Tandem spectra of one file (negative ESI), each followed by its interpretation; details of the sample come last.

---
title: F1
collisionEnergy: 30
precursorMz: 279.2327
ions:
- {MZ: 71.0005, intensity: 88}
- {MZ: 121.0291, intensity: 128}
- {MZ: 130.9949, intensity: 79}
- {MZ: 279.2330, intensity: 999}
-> Tentative composition C18H31O2-. This ion alone may not settle the call. It comes off at 19.0 min.

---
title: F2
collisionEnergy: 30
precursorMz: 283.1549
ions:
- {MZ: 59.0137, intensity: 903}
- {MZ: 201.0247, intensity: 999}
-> The ion is C15H23O5-. This ion alone may not settle the call. The spectrum may be mixed. It comes off at 19.1 min.

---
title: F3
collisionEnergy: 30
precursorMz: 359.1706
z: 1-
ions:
- {MZ: 59.0138, intensity: 999, annotation: "C2H3O2-"}
- {MZ: 79.0856, intensity: 161}
- {MZ: 165.5267, intensity: 185}
- {MZ: 242.4169, intensity: 163}
- {MZ: 260.7947, intensity: 160}
-> The ion is C17H27O8-. The spectrum may be mixed. It comes off at 19.1 min.

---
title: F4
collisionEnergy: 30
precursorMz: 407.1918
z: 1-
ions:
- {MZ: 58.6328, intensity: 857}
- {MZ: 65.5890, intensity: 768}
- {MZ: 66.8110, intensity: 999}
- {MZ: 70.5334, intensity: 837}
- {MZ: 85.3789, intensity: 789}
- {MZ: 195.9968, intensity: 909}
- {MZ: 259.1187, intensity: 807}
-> Tentative composition C18H31O10-. This scan alone may not settle the call. Some main peaks are unassigned, so the spectrum may be mixed. It comes off at 19.0 min.

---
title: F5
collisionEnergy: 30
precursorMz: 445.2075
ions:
- {MZ: 59.0139, intensity: 999, annotation: "C2H3O2-"}
- {MZ: 107.9479, intensity: 220}
- {MZ: 113.0609, intensity: 229, annotation: "C6H9O2-"}
- {MZ: 383.7416, intensity: 226}
-> Tentative composition C21H33O10-. This ion alone may not settle the call. The spectrum may be mixed. It comes off at 19.0 min.

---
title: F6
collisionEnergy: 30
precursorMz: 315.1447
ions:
- {MZ: 53.1643, intensity: 148}
- {MZ: 59.0138, intensity: 999, annotation: "C2H3O2-"}
- {MZ: 80.8542, intensity: 149}
- {MZ: 104.2651, intensity: 164}
- {MZ: 161.2315, intensity: 167}
- {MZ: 193.9286, intensity: 167}
- {MZ: 240.4621, intensity: 145}
- {MZ: 315.1442, intensity: 236, annotation: "C15H23O7- (precursor)"}
-> Tentative composition C15H23O7-. This scan alone may not settle the call. It comes off at 19.1 min.

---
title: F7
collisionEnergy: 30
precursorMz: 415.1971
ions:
- {MZ: 59.0137, intensity: 999, annotation: "C2H3O2-"}
- {MZ: 87.0090, intensity: 222, annotation: "C3H3O3-"}
- {MZ: 175.1040, intensity: 177}
- {MZ: 259.8050, intensity: 141}
- {MZ: 381.0406, intensity: 178}
-> The ion is C20H31O9-. This scan alone may not settle the call. The spectrum may be mixed. It comes off at 19.0 min.

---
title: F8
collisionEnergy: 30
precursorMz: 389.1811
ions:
- {MZ: 59.0138, intensity: 999, annotation: "C2H3O2-"}
- {MZ: 60.2304, intensity: 16}
- {MZ: 72.5476, intensity: 16}
- {MZ: 369.2828, intensity: 36}
-> Tentative composition C18H29O9-. The spectrum may be mixed. It comes off at 19.0 min.

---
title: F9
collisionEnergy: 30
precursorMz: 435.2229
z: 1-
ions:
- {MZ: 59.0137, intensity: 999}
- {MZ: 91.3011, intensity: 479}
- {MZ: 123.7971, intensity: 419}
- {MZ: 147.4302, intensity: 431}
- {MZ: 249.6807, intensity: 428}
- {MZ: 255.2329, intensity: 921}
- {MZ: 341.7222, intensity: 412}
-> Tentative composition C20H35O10-. This scan alone may not settle the call. Some main peaks are unassigned, so the spectrum may be mixed. It comes off at 19.0 min.

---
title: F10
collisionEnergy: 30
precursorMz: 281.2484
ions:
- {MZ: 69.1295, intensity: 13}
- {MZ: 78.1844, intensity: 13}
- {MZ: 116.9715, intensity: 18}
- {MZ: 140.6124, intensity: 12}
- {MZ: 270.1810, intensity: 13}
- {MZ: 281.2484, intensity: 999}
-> Tentative composition C18H33O2-. This scan alone may not settle the call. It comes off at 19.1 min.

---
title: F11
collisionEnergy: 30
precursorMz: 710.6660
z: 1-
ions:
- {MZ: 78.9636, intensity: 53}
- {MZ: 238.9560, intensity: 22}
- {MZ: 241.2180, intensity: 35, annotation: "C15H29O2-"}
- {MZ: 253.2178, intensity: 56, annotation: "C16H29O2-"}
- {MZ: 379.3949, intensity: 66, annotation: "C26H51O-"}
- {MZ: 397.3704, intensity: 30}
- {MZ: 398.3940, intensity: 21}
- {MZ: 424.4188, intensity: 37}
- {MZ: 425.3995, intensity: 247, annotation: "C27H53O3-"}
- {MZ: 450.4299, intensity: 22}
- {MZ: 466.4170, intensity: 23}
- {MZ: 468.4424, intensity: 128, annotation: "C29H58NO3-"}
- {MZ: 480.4415, intensity: 94, annotation: "C30H58NO3-"}
- {MZ: 710.6672, intensity: 999, annotation: "C44H88NO5- (precursor)"}
-> Likely formula C44H89NO5 ([M-H]-, ion C44H88NO5-). Likely class: Sphingolipids. It comes off at 19.1 min.

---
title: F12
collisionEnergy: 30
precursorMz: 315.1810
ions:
- {MZ: 59.0138, intensity: 999, annotation: "C2H3O2-"}
- {MZ: 78.9655, intensity: 176}
- {MZ: 100.0717, intensity: 165}
- {MZ: 161.1487, intensity: 149}
- {MZ: 255.2313, intensity: 216}
- {MZ: 315.1830, intensity: 233, annotation: "C16H27O6- (precursor)"}
-> Tentative composition C16H27O6-. The spectrum may be mixed. It comes off at 19.0 min.

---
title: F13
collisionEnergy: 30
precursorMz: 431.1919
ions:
- {MZ: 53.4056, intensity: 220}
- {MZ: 59.0139, intensity: 999, annotation: "C2H3O2-"}
- {MZ: 87.0089, intensity: 256, annotation: "C3H3O3-"}
-> Tentative composition C20H31O10-. This scan alone may not settle the call. The spectrum may be mixed. It comes off at 19.1 min.

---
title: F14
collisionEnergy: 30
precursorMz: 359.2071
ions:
- {MZ: 59.0138, intensity: 999, annotation: "C2H3O2-"}
- {MZ: 80.9986, intensity: 191, annotation: "C4HO2-"}
- {MZ: 87.0090, intensity: 184, annotation: "C3H3O3-"}
- {MZ: 127.0015, intensity: 181}
-> Tentative composition C18H31O7-. The spectrum may be mixed. It comes off at 19.1 min.

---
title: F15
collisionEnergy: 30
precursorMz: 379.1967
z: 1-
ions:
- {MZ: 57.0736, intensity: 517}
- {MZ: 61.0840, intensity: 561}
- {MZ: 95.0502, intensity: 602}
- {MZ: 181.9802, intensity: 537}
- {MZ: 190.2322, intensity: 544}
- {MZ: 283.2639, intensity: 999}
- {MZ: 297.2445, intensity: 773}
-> Tentative composition C17H31O9-. This scan alone may not settle the call. Some main peaks are unassigned, so the spectrum may be mixed. It comes off at 19.0 min.

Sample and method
Sample origin: Caenorhabditis elegans
MS platform: Thermo Orbitrap ID-X Tribrid
Preparation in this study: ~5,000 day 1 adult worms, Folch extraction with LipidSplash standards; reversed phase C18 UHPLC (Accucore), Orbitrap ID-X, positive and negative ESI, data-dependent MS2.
Material: whole worms (day 1 adults)
Genotype: osm-8(dr170) mutant
Medium: NGM plates with OP50, 51 mM NaCl
Method: negative mode lipidomics, C18
Time: day 1 adult
Data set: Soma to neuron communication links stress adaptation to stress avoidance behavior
